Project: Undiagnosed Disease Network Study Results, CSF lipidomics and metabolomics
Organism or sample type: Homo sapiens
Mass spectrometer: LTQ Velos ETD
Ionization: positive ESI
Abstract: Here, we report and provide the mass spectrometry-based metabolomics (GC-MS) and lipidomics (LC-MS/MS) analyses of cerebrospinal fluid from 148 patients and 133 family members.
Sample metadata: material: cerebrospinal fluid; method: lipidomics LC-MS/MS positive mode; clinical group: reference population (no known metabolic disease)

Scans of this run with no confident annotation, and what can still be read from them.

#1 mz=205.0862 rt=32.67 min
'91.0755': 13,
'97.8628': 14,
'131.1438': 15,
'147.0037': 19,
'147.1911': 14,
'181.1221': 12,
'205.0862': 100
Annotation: Best ion formula, uncertain: C12H13O3+. This scan alone may not settle the call.

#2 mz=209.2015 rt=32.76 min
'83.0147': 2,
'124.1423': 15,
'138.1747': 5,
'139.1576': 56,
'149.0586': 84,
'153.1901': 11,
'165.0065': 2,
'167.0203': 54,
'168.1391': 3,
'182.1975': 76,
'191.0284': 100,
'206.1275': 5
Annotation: Ion formula C13H25N2+; adduct and structure open. This scan alone may not settle the call. Some main peaks are unassigned, so the spectrum may be mixed.

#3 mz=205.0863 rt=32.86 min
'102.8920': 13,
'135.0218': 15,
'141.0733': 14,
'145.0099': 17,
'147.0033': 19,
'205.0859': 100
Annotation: Best ion formula, uncertain: C12H13O3+. This scan alone may not settle the call.
